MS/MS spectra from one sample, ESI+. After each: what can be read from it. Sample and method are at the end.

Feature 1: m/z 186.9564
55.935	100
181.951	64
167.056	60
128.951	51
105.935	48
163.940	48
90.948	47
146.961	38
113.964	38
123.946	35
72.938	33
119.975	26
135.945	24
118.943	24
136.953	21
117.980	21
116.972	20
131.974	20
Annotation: Reads as inorganic or metal-containing ion. tR 8.7 min.

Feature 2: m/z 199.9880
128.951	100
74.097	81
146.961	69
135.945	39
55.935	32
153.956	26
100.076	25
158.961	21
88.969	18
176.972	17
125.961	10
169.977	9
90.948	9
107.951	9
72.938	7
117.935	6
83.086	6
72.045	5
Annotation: Reads as inorganic or metal-containing ion. tR 8.7 min.

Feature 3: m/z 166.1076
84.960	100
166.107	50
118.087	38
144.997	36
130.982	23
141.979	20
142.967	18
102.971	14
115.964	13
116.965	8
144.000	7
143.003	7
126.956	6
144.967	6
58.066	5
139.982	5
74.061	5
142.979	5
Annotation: Tentative composition C6H16NO4+. Much of the strong signal is not assigned to this ion. tR 8.7 min.

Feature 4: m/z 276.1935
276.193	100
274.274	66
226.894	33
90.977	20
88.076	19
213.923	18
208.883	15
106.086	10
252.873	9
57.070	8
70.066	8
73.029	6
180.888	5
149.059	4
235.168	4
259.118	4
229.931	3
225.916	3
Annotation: Ion formula C15H27NNaO2+; adduct and structure open. Another ion of the same compound would help confirm this. Much of the strong signal is not assigned to this ion. tR 8.7 min.

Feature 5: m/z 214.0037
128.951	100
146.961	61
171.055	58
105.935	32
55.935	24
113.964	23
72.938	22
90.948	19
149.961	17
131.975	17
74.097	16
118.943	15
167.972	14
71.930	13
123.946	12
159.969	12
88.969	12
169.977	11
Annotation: Reads as inorganic or metal-containing ion. tR 8.7 min.

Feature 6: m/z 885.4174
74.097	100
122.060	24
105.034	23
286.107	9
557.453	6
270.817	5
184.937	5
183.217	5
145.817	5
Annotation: By mass alone: 122.060 C7H8NO+, 74.097 C4H12N+. tR 8.7 min.

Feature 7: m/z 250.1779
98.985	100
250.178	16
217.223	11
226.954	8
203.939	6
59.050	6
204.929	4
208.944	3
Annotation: Reads as inorganic or metal-containing ion. tR 8.8 min.

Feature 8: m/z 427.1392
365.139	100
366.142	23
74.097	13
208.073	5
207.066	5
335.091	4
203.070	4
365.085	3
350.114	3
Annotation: Tentatively 11-Hydroxytephrosin, COc1cc2c(cc1OC)C1(O)C(=O)c3c(O)cc4c(c3OC1CO2)C=CC(C)(C)O4 (C23H22O8, [M+H]+). tR 8.8 min.
Structure candidates for C23H22O8 [M+H]+, most likely first: 51% 11-Hydroxytephrosin, COc1cc2c(cc1OC)C1(O)C(=O)c3c(O)cc4c(c3OC1CO2)C=CC(C)(C)O4; 6% COc1cc2c(cc1OC)C(=O)C(Oc1c(C(=O)O)ccc3c1C=CC(C)(C)O3)CO2; 3% C=C(C)C1Cc2c(ccc(C(=O)O)c2OC2COc3cc(OC)c(OC)cc3C2=O)O1; 40% not listed
Peak formulas, by exact mass: m/z 365.139 C22H21O5+ loss of CH2O3; m/z 207.066 C11H11O4+

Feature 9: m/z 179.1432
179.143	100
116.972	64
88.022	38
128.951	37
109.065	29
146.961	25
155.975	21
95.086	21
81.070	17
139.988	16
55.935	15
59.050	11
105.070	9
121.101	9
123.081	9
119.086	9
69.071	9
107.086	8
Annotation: Ion C12H19O+, likely [M+H]+ of C12H18O; structure open. tR 8.8 min.

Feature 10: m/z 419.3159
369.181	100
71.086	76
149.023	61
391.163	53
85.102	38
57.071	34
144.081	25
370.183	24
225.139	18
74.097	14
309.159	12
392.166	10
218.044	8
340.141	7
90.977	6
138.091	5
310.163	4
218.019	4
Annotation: Ion C26H43O4+, likely [M+H]+ of C26H42O4; structure open. Much of the strong signal is not assigned to this ion. tR 8.8 min.

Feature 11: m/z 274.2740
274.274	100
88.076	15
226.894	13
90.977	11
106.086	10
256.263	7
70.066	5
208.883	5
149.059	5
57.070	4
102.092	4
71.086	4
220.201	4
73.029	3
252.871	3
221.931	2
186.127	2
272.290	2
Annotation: Tentatively Lauryldiethanolamine, CCCCCCCCCCCCN(CCO)CCO or a related isomer (C16H35NO2, [M+H]+). tR 8.9 min.

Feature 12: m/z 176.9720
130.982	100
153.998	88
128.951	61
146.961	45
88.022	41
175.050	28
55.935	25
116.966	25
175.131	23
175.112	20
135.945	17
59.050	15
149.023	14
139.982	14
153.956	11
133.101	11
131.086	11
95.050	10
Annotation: Reads as inorganic or metal-containing ion. This scan alone may not settle the call. tR 8.9 min.

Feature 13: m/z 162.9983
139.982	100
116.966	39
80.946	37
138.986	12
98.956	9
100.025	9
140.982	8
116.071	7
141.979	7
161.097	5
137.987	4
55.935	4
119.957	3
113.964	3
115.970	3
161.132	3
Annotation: Reads as inorganic or metal-containing ion. tR 8.9 min.

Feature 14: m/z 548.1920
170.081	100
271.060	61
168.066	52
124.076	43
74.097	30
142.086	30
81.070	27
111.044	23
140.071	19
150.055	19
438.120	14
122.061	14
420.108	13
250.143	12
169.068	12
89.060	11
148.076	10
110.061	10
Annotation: Tentative formulas, best first: C30H30NO9+ (score 0.70, explains 66%). The first would be C30H29NO9 as [M+H]+. Assuming C30H30NO9+: main product ions: 438.120 C23H20NO8+, 420.108 C23H18NO7+, 271.060 C15H11O5+, 250.143 C14H20NO3+, 170.081 C8H12NO3+, 168.066 C8H10NO3+, 150.055 C8H8NO2+, 148.076 C9H10NO+, 142.086 C7H12NO2+, 140.071 C7H10NO2+, 124.076 C7H10NO+, 122.061 C7H8NO+, 111.044 C6H7O2+, 110.061 C6H8NO+, 89.060 C4H9O2+, 81.070 C6H9+, 74.097 C4H12N+. tR 8.9 min.

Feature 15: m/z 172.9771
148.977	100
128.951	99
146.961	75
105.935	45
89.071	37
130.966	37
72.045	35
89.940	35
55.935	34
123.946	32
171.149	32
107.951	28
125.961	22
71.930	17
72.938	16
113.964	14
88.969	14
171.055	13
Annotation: Reads as inorganic or metal-containing ion. tR 8.9 min.

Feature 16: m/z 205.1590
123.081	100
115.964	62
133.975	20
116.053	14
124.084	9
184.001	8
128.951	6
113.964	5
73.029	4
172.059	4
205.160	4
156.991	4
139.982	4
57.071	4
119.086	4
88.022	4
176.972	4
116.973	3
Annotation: Tentative composition C14H21O+. tR 9.0 min.
Structure candidates, most likely first: 8% C=C1CCC2C(CC2(C)C)C(=O)CCC1O as [M+H-H2O]+; 8% 2,9-dimethyltricyclo[4.3.3.01,6]dodec-8-en-7-one, CC1=CC(=O)C23CCCC(C)C12CCC3 as [M+H]+; 4% CC1(C)C=CCC2(C)C=C(C=O)CCC12 as [M+H]+ (in silico); 80% not listed
Peak formulas, by exact mass: m/z 205.160 precursor; m/z 123.081 C8H11O+ loss of C6H10

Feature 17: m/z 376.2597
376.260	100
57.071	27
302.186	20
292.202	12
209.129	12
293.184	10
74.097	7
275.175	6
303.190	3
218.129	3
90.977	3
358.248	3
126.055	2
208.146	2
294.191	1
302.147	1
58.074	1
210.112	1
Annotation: [M+H]+ of C21H33N3O3, probably CC(C)(C)C(=O)Nc1cc(NC(=O)C(C)(C)C)cc(NC(=O)C(C)(C)C)c1. tR 9.0 min.
Structure candidates for C21H33N3O3 [M+H]+, most likely first: 73% CC(C)(C)C(=O)Nc1cc(NC(=O)C(C)(C)C)cc(NC(=O)C(C)(C)C)c1; 27% not listed
Peak formulas, by exact mass: m/z 376.260 precursor; m/z 302.186 C17H24N3O2+ loss of C4H10O; m/z 292.202 C16H26N3O2+ loss of C5H8O; m/z 275.175 C16H23N2O2+ loss of C5H11NO; m/z 218.129 C12H16N3O+ loss of C9H18O2; m/z 209.129 C11H17N2O2+ loss of C10H17NO; m/z 208.146 C11H18N3O+ loss of C10H16O2; m/z 126.055 C6H8NO2+; m/z 74.097 C4H12N+; m/z 57.071 C4H9+

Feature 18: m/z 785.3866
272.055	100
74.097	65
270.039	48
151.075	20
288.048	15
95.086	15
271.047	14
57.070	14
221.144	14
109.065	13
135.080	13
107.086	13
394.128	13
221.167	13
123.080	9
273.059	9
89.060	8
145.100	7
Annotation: By mass alone: 135.080 C9H11O+, 123.080 C8H11O+, 109.065 C7H9O+, 107.086 C8H11+, 95.086 C7H11+, 89.060 C4H9O2+, 57.070 C4H9+. tR 9.0 min.

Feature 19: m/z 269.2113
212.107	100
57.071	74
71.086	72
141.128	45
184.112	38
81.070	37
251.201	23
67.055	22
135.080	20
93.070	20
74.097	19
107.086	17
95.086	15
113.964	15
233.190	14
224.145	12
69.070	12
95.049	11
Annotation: Ion formula C16H29O3+; adduct and structure open. tR 9.0 min.
Peak formulas, by exact mass: m/z 251.201 C16H27O2+ loss of H2O; m/z 233.190 C16H25O+ loss of 2 H2O; m/z 141.128 C9H17O+ loss of C7H12O2; m/z 135.080 C9H11O+ loss of C7H18O2; m/z 107.086 C8H11+ loss of C8H18O3; m/z 95.086 C7H11+ loss of C9H18O3; m/z 95.049 C6H7O+ loss of C10H22O2; m/z 93.070 C7H9+ loss of C9H20O3; m/z 81.070 C6H9+ loss of C10H20O3; m/z 71.086 C5H11+ loss of C11H18O3; m/z 69.070 C5H9+; m/z 67.055 C5H7+; m/z 57.071 C4H9+

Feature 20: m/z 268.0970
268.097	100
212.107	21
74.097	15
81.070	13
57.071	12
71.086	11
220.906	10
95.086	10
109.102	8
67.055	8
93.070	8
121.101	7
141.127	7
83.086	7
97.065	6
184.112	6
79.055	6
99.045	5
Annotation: Ion formula C16H14NO3+; adduct and structure open. tR 9.1 min.

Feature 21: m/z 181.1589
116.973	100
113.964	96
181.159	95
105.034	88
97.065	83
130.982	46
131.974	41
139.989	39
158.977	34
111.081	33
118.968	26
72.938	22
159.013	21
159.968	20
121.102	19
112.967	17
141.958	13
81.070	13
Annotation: Ion formula C12H21O+; adduct and structure open. This scan alone may not settle the call. Much of the strong signal is not assigned to this ion. tR 9.1 min.

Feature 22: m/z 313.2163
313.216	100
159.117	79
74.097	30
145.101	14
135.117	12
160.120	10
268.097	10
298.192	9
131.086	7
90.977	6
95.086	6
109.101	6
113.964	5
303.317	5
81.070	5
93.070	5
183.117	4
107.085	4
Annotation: Ion formula C21H29O2+; adduct and structure open. This scan alone may not settle the call. tR 9.1 min.
Structure candidates for C21H30O3 [M+H-H2O]+, most likely first: 30% Dehydroepiandrosterone acetate, CC(=O)OC1CCC2(C)C(=CCC3C4CCC(=O)C4(C)CCC32)C1; 7% Bezisterim, C#CC1(O)CCC2C3C(O)C=C4CC(O)CCC4(C)C3CCC21C; 4% CC(=O)OC1=CCC2C3CC=C4CC(O)CCC4(C)C3CCC12C; 3% 16,17-Epoxypregnenolone, CC(=O)C12OC1CC1C3CC=C4CC(O)CCC4(C)C3CCC12C; 56% not listed
Peak formulas, by exact mass: m/z 313.216 precursor; m/z 298.192 C20H26O2+•; m/z 183.117 C14H15+ loss of C7H14O2; m/z 159.117 C12H15+ loss of C9H14O2; m/z 145.101 C11H13+ loss of C10H16O2; m/z 135.117 C10H15+ loss of C11H14O2; m/z 131.086 C10H11+ loss of C11H18O2; m/z 109.101 C8H13+; m/z 107.085 C8H11+; m/z 95.086 C7H11+; m/z 93.070 C7H9+; m/z 81.070 C6H9+

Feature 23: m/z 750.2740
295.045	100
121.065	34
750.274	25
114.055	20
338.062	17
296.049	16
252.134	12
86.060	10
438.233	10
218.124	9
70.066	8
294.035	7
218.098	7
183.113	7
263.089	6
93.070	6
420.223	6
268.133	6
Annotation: By mass alone: 121.065 C8H9O+, 114.055 C5H8NO2+, 93.070 C7H9+, 86.060 C4H8NO+. tR 9.1 min.

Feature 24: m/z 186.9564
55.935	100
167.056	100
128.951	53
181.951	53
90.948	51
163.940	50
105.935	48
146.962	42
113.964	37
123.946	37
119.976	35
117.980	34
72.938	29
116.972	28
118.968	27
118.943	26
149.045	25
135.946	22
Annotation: Reads as inorganic or metal-containing ion. tR 9.1 min.

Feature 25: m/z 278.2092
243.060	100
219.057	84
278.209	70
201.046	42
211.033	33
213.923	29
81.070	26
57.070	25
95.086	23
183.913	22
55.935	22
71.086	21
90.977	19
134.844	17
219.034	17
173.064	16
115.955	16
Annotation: By mass alone: 95.086 C7H11+, 81.070 C6H9+, 71.086 C5H11+. tR 9.1 min.

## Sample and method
Instrument: Q Exactive HF
Preparation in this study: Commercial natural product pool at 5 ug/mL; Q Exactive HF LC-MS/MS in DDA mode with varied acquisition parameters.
Sample: material: commercial natural products pool; method: DDA, isolation window setting 4; dose: 5 ug/mL
Data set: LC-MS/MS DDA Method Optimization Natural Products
